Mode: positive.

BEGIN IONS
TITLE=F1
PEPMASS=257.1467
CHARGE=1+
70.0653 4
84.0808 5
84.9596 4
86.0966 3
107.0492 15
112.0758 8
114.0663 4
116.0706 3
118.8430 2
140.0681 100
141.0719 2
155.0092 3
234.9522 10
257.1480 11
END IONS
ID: The ion is C10H22N2NaO4+. A better scan would help confirm this. Retention time: 1.9 min.
Fragment ions: m/z 257.1480 precursor | m/z 140.0681 C5H11NNaO2+ | m/z 112.0758 C6H10NO+ | m/z 107.0492 C7H7O+ | m/z 84.0808 C5H10N+ | m/z 70.0653 C4H8N+

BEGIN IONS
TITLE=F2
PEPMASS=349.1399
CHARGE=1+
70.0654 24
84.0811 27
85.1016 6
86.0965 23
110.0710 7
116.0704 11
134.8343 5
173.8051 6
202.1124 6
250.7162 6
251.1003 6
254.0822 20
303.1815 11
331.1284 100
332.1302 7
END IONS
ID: Precursor loses H2O to 331.1284. Tentative formulas, best first: C17H21N2O6+ (score 0.69, explains 63%). The first would be C17H20N2O6 as [M+H]+. Under C17H21N2O6+: assigned ions: 331.1284 C17H19N2O5+, 254.0822 C15H12NO3+, 116.0704 C5H10NO2+, 86.0965 C5H12N+, 85.1016 C6H13+, 84.0811 C5H10N+, 70.0654 C4H8N+. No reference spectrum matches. Retention time: 2.1 min.

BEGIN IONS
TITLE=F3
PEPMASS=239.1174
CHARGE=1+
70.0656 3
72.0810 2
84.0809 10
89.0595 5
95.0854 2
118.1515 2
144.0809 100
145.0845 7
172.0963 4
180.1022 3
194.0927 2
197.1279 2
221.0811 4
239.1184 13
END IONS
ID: Ion formula probably C15H15N2O+. Retention time: 2.5 min.
Fragment ions: m/z 239.1184 precursor | m/z 144.0809 C10H10N+ loss of C5H5NO | m/z 84.0809 C5H10N+
Structure candidates for C15H14N2O [M+H]+, most likely first: O=c1ccccn1CCc1c[nH]c2ccccc12 (in silico), p=11% | 1-[2-(1H-indol-3-yl)ethyl]pyrrole-2-carbaldehyde, O=Cc1cccn1CCc1c[nH]c2ccccc12, p=5% | other, p=84%

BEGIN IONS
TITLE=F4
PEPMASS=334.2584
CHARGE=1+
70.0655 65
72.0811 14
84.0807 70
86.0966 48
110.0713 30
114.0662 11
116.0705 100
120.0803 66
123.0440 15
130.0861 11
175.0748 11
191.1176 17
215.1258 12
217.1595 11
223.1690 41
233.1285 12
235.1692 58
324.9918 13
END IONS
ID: Ion formula probably C17H36NO5+. Retention time: 2.6 min.
Fragment ions: m/z 235.1692 C15H23O2+ loss of C2H13NO3 | m/z 223.1690 C14H23O2+ | m/z 217.1595 C15H21O+ | m/z 130.0861 C6H12NO2+ | m/z 123.0440 C7H7O2+ | m/z 120.0803 C8H10N+ | m/z 116.0705 C5H10NO2+ | m/z 86.0966 C5H12N+ | m/z 84.0807 C5H10N+ | m/z 72.0811 C4H10N+ | m/z 70.0655 C4H8N+

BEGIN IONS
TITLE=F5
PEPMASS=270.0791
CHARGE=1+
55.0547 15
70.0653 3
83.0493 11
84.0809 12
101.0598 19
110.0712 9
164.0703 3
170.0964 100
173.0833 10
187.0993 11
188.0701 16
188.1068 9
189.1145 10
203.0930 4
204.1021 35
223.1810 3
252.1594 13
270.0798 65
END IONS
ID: Tentative formulas, best first: C12H16NO4S+ (score 0.73, explains 85%). The first would be C12H15NO4S as [M+H]+. Under C12H16NO4S+: fragments: 204.1021 C12H14NO2+, 188.1068 C12H14NO+, 188.0701 C11H10NO2+, 170.0964 C12H12N+, 101.0598 C5H9O2+, 84.0809 C5H10N+, 83.0493 C5H7O+, 55.0547 C4H7+. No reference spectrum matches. Retention time: 2.8 min.

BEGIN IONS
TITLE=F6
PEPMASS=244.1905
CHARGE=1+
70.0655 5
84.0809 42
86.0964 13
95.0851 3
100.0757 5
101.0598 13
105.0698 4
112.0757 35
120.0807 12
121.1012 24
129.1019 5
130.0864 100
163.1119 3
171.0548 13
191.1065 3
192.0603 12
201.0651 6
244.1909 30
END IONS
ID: Ion C13H26NO3+, likely [M+H]+ of C13H25NO3; structure open. Retention time: 2.9 min.
Fragment ions: m/z 244.1909 precursor | m/z 130.0864 C6H12NO2+ | m/z 121.1012 C9H13+ | m/z 120.0807 C8H10N+ | m/z 112.0757 C6H10NO+ | m/z 101.0598 C5H9O2+ | m/z 100.0757 C5H10NO+ | m/z 86.0964 C5H12N+ | m/z 84.0809 C5H10N+ | m/z 70.0655 C4H8N+

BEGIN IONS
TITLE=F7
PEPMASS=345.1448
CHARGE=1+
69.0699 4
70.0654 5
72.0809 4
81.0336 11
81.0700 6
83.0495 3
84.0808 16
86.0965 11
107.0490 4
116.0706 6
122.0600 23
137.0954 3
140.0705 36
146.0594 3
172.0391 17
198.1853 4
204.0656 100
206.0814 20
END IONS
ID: Ion formula probably C18H21N2O5+. Another ion of the same compound would help confirm this. Retention time: 3.0 min.
Fragment ions: m/z 206.0814 C11H12NO3+ | m/z 204.0656 C11H10NO3+ | m/z 172.0391 C10H6NO2+ | m/z 140.0705 C7H10NO2+ | m/z 122.0600 C7H8NO+ | m/z 116.0706 C5H10NO2+ | m/z 86.0965 C5H12N+ | m/z 84.0808 C5H10N+ | m/z 81.0700 C6H9+ | m/z 81.0336 C5H5O+ | m/z 70.0654 C4H8N+ | m/z 69.0699 C5H9+

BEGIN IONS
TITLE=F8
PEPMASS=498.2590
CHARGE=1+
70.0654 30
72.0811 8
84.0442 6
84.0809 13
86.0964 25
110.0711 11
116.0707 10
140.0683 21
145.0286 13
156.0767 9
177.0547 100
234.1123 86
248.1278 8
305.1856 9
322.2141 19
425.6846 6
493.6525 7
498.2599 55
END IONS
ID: [M+H]+ of C27H35N3O6; a weak lead is COc1cc(C=CC(=O)NCCCCN(CCCN)C(=O)C=Cc2ccc(O)c(OC)c2)ccc1O or something close to it. Retention time: 3.2 min.
Fragment ions: m/z 498.2599 precursor | m/z 305.1856 C17H25N2O3+ | m/z 248.1278 C14H18NO3+ | m/z 234.1123 C13H16NO3+ | m/z 177.0547 C10H9O3+ | m/z 156.0767 C6H10N3O2+ | m/z 145.0286 C9H5O2+ | m/z 116.0707 C5H10NO2+ | m/z 110.0711 C5H8N3+ | m/z 86.0964 C5H12N+ | m/z 84.0809 C5H10N+ | m/z 84.0442 C4H6NO+ | m/z 72.0811 C4H10N+ | m/z 70.0654 C4H8N+
Structure candidates for C27H35N3O6 [M+H]+, most likely first: Di-feruloyl-spermidine, COc1cc(C=CC(=O)NCCCCNCCCNC(=O)C=Cc2ccc(O)c(OC)c2)ccc1O, p=12% | COc1cc(C=CC(=O)NCCCN(CCCCN)C(=O)C=Cc2ccc(O)c(OC)c2)ccc1O, p=5% | COc1cc(C=CC(=O)NCCCCN(CCCN)C(=O)C=Cc2ccc(O)c(OC)c2)ccc1O, p=4% | other, p=79%

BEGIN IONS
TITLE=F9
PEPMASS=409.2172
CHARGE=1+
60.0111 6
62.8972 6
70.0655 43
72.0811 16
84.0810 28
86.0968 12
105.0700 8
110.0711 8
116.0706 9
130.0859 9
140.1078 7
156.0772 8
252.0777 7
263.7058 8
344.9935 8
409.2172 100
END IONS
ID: Small ions: 140.1078 C8H14NO+, 116.0706 C5H10NO2+, 110.0711 C5H8N3+, 105.0700 C8H9+, 86.0968 C5H12N+, 84.0810 C5H10N+, 72.0811 C4H10N+, 70.0655 C4H8N+. No confident formula. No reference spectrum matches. Retention time: 3.2 min.

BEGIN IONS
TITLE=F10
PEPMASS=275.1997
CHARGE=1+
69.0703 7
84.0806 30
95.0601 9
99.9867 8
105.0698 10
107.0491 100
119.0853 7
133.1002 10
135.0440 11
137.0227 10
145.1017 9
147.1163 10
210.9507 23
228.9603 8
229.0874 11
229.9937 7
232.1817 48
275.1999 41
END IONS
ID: Small ions: 147.1163 C11H15+, 145.1017 C11H13+, 119.0853 C9H11+, 105.0698 C8H9+, 84.0806 C5H10N+, 69.0703 C5H9+. No confident formula. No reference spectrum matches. Retention time: 3.4 min.

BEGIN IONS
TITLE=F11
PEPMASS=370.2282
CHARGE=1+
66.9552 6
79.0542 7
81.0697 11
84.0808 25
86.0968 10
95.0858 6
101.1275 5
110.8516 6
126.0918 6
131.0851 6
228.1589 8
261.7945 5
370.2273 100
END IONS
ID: Small ions: 131.0851 C10H11+, 126.0918 C7H12NO+, 95.0858 C7H11+, 86.0968 C5H12N+, 84.0808 C5H10N+, 81.0697 C6H9+, 79.0542 C6H7+. No confident formula. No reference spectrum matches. Retention time: 3.8 min.

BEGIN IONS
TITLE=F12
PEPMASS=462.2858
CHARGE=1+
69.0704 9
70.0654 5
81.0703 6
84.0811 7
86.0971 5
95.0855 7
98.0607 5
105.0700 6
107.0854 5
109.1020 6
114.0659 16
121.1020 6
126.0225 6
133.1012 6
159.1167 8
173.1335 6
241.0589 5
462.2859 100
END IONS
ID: Small ions: 159.1167 C12H15+, 133.1012 C10H13+, 114.0659 C4H8N3O+, 109.1020 C8H13+, 107.0854 C8H11+, 105.0700 C8H9+, 98.0607 C5H8NO+, 95.0855 C7H11+, 86.0971 C5H12N+, 84.0811 C5H10N+, 81.0703 C6H9+, 70.0654 C4H8N+, 69.0704 C5H9+. No confident formula. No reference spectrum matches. Retention time: 4.2 min.

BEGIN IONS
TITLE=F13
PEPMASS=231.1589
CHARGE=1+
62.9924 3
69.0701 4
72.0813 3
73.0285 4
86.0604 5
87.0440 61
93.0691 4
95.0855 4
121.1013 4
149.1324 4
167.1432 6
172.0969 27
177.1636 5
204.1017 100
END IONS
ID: Ion C12H23O4+, likely [M+H]+ of C12H22O4; structure open. Much of the strong signal is not assigned to this ion. Retention time: 4.5 min.

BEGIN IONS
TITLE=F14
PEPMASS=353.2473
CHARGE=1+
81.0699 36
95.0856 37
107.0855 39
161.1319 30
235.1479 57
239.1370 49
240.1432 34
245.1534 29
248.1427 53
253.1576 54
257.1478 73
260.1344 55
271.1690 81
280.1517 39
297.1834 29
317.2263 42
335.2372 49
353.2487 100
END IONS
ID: Ion formula probably C24H33O2+. Retention time: 4.6 min.
Fragment ions: m/z 353.2487 precursor | m/z 335.2372 C24H31O+ loss of H2O | m/z 317.2263 C24H29+ loss of 2 H2O | m/z 297.1834 C20H25O2+ loss of C4H8 | m/z 271.1690 C18H23O2+ loss of C6H10 | m/z 253.1576 C18H21O+ | m/z 245.1534 C16H21O2+ | m/z 235.1479 C18H19+ | m/z 161.1319 C12H17+ | m/z 107.0855 C8H11+ | m/z 95.0856 C7H11+ | m/z 81.0699 C6H9+

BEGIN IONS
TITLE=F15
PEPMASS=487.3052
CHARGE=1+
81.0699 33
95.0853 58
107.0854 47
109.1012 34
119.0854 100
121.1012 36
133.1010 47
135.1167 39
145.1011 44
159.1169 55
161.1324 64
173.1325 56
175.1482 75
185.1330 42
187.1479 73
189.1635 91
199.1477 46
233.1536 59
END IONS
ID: The ion is C29H43O6+. A better scan would help confirm this. Retention time: 4.8 min.
Fragment ions: m/z 233.1536 C15H21O2+ | m/z 199.1477 C15H19+ | m/z 189.1635 C14H21+ | m/z 187.1479 C14H19+ | m/z 185.1330 C14H17+ | m/z 175.1482 C13H19+ | m/z 173.1325 C13H17+ | m/z 161.1324 C12H17+ | m/z 159.1169 C12H15+ | m/z 145.1011 C11H13+ | m/z 135.1167 C10H15+ | m/z 133.1010 C10H13+ | m/z 121.1012 C9H13+ | m/z 119.0854 C9H11+ | m/z 109.1012 C8H13+ | m/z 107.0854 C8H11+ | m/z 95.0853 C7H11+ | m/z 81.0699 C6H9+

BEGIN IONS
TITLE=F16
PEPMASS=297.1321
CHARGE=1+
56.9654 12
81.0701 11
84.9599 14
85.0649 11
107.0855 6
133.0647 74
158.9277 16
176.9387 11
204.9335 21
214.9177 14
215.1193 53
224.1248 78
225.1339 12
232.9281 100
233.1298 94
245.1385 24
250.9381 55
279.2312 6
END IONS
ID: Ion formula probably C15H21O6+. The call may need more than this one scan. Much of the strong signal is not assigned to this ion. Retention time: 5.3 min.

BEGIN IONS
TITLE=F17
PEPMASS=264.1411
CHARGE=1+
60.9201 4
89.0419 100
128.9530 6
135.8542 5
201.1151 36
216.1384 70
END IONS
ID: Ion formula probably C15H22NOS+. Retention time: 5.7 min.
Fragment ions: m/z 216.1384 C14H18NO+ loss of CH4S | m/z 201.1151 C13H15NO+• | m/z 89.0419 C4H9S+

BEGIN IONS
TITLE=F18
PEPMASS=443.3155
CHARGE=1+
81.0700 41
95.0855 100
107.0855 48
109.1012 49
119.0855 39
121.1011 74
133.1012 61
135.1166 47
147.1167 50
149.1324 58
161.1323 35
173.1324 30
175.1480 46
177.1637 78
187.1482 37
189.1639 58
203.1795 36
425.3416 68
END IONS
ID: Ion C28H43O4+, likely [M+H]+ of C28H42O4; structure open. Retention time: 5.8 min.
Fragment ions: m/z 203.1795 C15H23+ | m/z 189.1639 C14H21+ | m/z 187.1482 C14H19+ | m/z 177.1637 C13H21+ | m/z 175.1480 C13H19+ | m/z 173.1324 C13H17+ | m/z 161.1323 C12H17+ | m/z 149.1324 C11H17+ | m/z 147.1167 C11H15+ | m/z 135.1166 C10H15+ | m/z 133.1012 C10H13+ | m/z 121.1011 C9H13+ | m/z 119.0855 C9H11+ | m/z 109.1012 C8H13+ | m/z 107.0855 C8H11+ | m/z 95.0855 C7H11+ | m/z 81.0700 C6H9+
Structure candidates for C28H42O4 [M+H]+, most likely first: Triptocalline A, CC1=C2CCC3C(C)(CCC4(C)C5CC(C)C(=O)C(O)C5(C)CCC34C)C2CC(O)C1=O, p=11% | Ilekudinnol B, C=C1C(O)C(O)CC2(C)C1CCC1C3CCC4(C(=O)O)CCC(C)C(C)C4C3=CCC12C, p=6% | other, p=83%

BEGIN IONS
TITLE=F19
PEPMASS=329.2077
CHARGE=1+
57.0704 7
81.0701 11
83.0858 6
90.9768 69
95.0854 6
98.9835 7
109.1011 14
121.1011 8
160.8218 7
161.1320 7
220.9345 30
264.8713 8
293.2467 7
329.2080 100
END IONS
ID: The ion is C19H30NaO3+. Another ion of the same compound would help confirm this. Retention time: 7.1 min.

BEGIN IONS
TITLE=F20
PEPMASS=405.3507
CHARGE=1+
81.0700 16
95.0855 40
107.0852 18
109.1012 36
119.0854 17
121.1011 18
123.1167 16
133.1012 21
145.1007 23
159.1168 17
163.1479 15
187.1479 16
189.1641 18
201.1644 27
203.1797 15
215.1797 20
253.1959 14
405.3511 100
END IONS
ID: Ion C30H45+, likely [M+H-2H2O]+ of C30H48O2; structure open. Retention time: 7.1 min.
Fragment ions: m/z 405.3511 precursor | m/z 253.1959 C19H25+ | m/z 215.1797 C16H23+ | m/z 203.1797 C15H23+ | m/z 201.1644 C15H21+ | m/z 189.1641 C14H21+ | m/z 187.1479 C14H19+ | m/z 163.1479 C12H19+ | m/z 159.1168 C12H15+ | m/z 145.1007 C11H13+ | m/z 133.1012 C10H13+ | m/z 123.1167 C9H15+ | m/z 121.1011 C9H13+ | m/z 119.0854 C9H11+ | m/z 109.1012 C8H13+ | m/z 107.0852 C8H11+ | m/z 95.0855 C7H11+ | m/z 81.0700 C6H9+

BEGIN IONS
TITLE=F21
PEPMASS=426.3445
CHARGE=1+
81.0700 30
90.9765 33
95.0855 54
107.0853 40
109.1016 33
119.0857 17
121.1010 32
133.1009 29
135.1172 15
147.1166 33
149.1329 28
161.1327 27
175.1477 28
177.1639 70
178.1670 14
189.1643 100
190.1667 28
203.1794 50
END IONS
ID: Ion formula probably C29H45O2+. The selected precursor is its M+1 isotope peak. Retention time: 7.2 min.

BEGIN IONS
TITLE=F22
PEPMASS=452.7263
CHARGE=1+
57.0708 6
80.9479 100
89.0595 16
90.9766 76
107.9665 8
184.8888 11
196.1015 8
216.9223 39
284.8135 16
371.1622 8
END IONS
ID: Likely inorganic or metal-containing ion. Retention time: 9.1 min.

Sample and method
Species: Mus musculus
Instrument: Q Exactive
Study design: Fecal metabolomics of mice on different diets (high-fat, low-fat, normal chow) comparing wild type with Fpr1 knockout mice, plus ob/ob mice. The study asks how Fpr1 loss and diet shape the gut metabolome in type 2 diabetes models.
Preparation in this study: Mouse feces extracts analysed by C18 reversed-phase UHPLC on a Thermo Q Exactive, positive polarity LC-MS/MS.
Medium: normal chow diet
Genotype: wild type
Material: feces
Data set: SEED - Fpr1
